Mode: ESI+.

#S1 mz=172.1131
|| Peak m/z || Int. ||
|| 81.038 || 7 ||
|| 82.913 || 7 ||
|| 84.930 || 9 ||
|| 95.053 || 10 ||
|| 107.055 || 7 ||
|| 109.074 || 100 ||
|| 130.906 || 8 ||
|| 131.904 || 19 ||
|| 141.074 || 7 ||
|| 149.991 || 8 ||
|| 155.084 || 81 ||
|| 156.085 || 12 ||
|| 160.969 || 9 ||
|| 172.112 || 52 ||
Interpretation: Tentative composition C12H14N+. Much of the strong signal is not assigned to this ion. Eluted at 387 s.

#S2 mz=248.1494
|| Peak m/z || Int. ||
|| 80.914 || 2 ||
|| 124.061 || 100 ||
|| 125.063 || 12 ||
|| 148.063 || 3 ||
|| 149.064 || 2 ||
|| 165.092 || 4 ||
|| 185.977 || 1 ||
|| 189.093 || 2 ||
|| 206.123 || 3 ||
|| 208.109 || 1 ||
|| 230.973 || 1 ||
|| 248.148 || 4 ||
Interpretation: Candidate ion formulas, none certain: C11H22NO5+ (score 0.30, explains 46%). Eluted at 630 s.

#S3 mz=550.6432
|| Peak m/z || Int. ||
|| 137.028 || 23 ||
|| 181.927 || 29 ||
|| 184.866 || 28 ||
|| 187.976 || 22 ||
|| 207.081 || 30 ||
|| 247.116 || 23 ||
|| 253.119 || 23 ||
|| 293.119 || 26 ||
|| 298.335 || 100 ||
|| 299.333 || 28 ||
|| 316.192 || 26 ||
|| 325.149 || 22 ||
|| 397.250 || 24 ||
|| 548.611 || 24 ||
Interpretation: Unknown. Eluted at 521 s.

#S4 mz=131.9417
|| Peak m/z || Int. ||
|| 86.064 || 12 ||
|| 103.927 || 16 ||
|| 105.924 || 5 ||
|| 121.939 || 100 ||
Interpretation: Likely inorganic or metal-containing ion. Estimated probability 0.65. Eluted at 631 s.

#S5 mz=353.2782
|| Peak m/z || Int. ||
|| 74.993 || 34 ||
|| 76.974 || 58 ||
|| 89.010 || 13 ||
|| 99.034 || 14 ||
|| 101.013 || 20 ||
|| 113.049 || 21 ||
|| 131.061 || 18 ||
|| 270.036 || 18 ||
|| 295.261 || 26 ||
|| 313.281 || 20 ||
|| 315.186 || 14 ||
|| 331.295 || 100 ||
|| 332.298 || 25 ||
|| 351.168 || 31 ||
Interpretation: No confident match or formula. Eluted at 469 s.

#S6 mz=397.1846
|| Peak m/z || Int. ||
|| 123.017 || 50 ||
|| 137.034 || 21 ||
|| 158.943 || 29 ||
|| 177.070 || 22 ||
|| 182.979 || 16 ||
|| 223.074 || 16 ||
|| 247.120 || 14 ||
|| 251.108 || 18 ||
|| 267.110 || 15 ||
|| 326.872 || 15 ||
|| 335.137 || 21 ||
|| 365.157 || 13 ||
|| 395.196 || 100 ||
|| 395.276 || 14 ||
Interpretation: Precursor loses CH4O to 365.157. Eluted at 588 s.

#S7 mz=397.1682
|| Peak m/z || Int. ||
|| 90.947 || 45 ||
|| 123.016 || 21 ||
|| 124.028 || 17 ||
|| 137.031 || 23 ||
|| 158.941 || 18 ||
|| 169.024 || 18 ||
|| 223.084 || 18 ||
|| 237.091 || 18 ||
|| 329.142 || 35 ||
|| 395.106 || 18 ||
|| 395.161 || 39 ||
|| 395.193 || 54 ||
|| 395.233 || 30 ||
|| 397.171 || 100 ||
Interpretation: No annotation. Eluted at 618 s.

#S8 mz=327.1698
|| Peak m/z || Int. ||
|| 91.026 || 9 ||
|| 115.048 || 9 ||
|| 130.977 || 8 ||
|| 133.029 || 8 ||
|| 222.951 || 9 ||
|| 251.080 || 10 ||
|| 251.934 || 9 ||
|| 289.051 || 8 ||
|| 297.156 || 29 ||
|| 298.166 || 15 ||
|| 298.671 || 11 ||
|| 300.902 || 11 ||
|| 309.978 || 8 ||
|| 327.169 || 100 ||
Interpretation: Tentative composition C17H24N2NaO3+. Eluted at 338 s.

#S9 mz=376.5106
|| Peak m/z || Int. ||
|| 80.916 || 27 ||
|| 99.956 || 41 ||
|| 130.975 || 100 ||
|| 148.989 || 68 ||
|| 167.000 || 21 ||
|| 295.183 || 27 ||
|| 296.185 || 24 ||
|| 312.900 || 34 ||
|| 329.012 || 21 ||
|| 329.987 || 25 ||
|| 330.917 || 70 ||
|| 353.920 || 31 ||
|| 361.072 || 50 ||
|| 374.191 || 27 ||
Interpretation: Likely inorganic or metal-containing ion. Estimated probability 0.65. Eluted at 284 s.

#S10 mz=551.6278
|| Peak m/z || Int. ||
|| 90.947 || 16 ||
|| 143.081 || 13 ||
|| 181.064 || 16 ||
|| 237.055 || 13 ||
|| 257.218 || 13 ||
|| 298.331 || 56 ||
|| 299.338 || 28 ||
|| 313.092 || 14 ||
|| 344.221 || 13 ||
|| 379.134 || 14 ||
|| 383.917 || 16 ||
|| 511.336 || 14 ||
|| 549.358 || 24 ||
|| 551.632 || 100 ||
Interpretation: Unassigned. Eluted at 520 s.

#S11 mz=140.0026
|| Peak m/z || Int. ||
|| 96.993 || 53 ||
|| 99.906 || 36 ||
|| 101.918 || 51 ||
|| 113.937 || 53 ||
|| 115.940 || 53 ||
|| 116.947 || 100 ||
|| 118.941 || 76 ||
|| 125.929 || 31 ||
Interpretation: Likely inorganic or metal-containing ion. Estimated probability 0.65. Eluted at 434 s.

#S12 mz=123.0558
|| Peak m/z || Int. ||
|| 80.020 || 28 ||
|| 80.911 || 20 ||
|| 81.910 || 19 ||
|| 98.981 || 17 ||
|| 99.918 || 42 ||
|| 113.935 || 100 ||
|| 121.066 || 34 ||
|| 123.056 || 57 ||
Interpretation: Tentative composition C6H7N2O+. Eluted at 314 s.

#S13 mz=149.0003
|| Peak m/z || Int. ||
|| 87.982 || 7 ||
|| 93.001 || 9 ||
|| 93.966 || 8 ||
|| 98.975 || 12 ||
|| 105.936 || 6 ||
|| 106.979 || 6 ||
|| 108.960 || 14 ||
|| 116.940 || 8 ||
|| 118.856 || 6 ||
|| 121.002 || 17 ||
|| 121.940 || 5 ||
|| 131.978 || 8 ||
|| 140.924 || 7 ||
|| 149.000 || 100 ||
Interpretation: Likely inorganic or metal-containing ion. Estimated probability 0.65. Eluted at 245 s.

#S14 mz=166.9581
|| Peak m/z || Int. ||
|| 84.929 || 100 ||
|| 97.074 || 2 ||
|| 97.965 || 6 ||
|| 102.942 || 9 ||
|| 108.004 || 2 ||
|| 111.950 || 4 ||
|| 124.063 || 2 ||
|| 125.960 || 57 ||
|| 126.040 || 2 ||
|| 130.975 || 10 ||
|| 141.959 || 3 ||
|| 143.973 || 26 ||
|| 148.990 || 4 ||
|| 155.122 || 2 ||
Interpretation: Likely inorganic or metal-containing ion. Estimated probability 0.80. Eluted at 267 s.

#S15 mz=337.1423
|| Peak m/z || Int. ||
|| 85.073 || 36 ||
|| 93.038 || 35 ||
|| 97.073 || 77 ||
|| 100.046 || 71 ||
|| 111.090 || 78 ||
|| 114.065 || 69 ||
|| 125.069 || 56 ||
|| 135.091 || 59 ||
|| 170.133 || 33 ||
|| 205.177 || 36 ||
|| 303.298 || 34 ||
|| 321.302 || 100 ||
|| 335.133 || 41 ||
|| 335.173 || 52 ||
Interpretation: Unassigned. Eluted at 563 s.

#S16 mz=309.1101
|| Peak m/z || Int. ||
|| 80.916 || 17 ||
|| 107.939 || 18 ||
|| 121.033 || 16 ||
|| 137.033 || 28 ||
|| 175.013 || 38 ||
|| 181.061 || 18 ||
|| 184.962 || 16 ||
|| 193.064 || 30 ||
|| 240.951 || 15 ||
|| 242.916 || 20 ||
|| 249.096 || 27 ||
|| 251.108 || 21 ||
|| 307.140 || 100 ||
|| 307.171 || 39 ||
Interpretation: Unassigned. Eluted at 627 s.

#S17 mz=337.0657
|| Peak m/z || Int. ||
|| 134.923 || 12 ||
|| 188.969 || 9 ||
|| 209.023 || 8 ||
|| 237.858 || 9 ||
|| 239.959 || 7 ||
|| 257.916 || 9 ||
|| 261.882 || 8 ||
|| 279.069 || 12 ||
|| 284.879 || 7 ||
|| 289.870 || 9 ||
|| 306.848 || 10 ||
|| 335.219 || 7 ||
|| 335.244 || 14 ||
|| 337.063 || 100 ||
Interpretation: Likely inorganic or metal-containing ion. Estimated probability 0.65. Eluted at 318 s.

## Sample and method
Instrument: maXis
Study design: Evaluation of a fecal sampling kit by LC-MS, comparing swab storage solutions of 95% versus 100% ethanol. Kit components (swabs, solutions) and solvents were run as blanks alongside human fecal swab samples.
Run type: blank
Dataset: 20200205 FecalKit LCMS Evaluation
